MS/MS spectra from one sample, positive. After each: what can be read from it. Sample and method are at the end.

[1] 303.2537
Big peaks | 285.2438 [C17H33O3+ (loss of H2O)]
Mid-size peaks | 211.2062 [C14H27O+ (loss of C3H8O3)]; 229.2119; 254.2209; 285.2978; 286.2454
Small peaks | 57.0730; 59.0631; 81.0706 [C6H9+]; 95.0854 [C7H11+]; 109.1014 [C8H13+ (loss of C9H22O4)]; 208.2179; 267.2892; 285.1687
Interpretation: Tentatively the lipid MG 14:0 (C17H34O4, [M+H]+). Retention time: 1.8 min.

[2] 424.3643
Big peaks | 407.3365 [C22H47O6+ (loss of NH3)]; 424.3629 [precursor]
Mid-size peaks | 239.1492 [C10H23O6+ (loss of C12H27N)]; 407.2575
Small peaks | 89.0603; 133.0857; 149.0225; 155.0085; 177.1106; 257.2487; 301.2767
Interpretation: Likely Laureth-5, CCCCCCCCCCCCOCCOCCOCCOCCOCCO or a close isomer (C22H46O6, [M+NH4]+). Class: Organooxygen compounds. Retention time: 1.8 min.
Chance of each structure for C22H46O6 [M+NH4]+: Laureth-5, CCCCCCCCCCCCOCCOCCOCCOCCOCCO 0.77; CCCCCCCC(C)CCCOCCOCCOCCOCCOCCO 0.04; CCCCCCCCCC(C)COCCOCCOCCOCCOCCO 0.04; CCCCCCCCC(C)CCOCCOCCOCCOCCOCCO 0.03; other 0.12

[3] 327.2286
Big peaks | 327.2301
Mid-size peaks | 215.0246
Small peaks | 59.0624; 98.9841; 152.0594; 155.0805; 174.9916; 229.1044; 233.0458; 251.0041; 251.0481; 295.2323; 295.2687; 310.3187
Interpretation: Tentative composition C20H32NaO2+. Another ion of the same compound would help confirm this. Retention time: 1.8 min.

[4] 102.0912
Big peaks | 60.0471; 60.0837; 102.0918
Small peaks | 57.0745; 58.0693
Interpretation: Tentative composition C5H12NO+. Retention time: 1.9 min.

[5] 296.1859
Big peaks | 149.0232 [C8H5O3+ (loss of C8H21NO)]
Mid-size peaks | 205.0860; 279.1592 [C16H23O4+ (loss of NH3)]
Small peaks | 121.0288
Interpretation: Likely Dibutyl phthalate, CCCCOC(=O)c1ccccc1C(=O)OCCCC or a close isomer (C16H22O4, [M+NH4]+). Class: Benzene and substituted derivatives. Retention time: 1.9 min.
Chance of each structure for C16H22O4 [M+NH4]+: Dibutyl phthalate, CCCCOC(=O)c1ccccc1C(=O)OCCCC 0.45; Diisobutyl phthalate, CC(C)COC(=O)c1ccccc1C(=O)OCC(C)C 0.03; other 0.52

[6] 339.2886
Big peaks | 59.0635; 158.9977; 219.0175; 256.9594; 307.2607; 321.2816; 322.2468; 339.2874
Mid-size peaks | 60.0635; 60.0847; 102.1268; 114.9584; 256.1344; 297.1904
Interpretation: Tentative composition C21H39O3+. A better scan would help confirm this. Retention time: 1.9 min.

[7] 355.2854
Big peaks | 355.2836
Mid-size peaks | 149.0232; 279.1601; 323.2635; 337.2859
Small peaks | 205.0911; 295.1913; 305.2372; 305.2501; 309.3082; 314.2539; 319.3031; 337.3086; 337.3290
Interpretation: Tentative composition C21H39O4+. Retention time: 1.9 min.

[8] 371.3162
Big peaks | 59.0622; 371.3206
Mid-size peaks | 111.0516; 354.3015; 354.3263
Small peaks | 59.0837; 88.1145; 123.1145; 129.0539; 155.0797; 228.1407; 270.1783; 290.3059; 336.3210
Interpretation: Tentative composition C22H43O4+. The call may need more than this one scan. Retention time: 1.9 min.

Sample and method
Organism: Mus musculus
Genotype: wild type
Method: QTOF positive mode
Treatment: adipocyte conditioned medium, BSA
Material: macrophages
Title: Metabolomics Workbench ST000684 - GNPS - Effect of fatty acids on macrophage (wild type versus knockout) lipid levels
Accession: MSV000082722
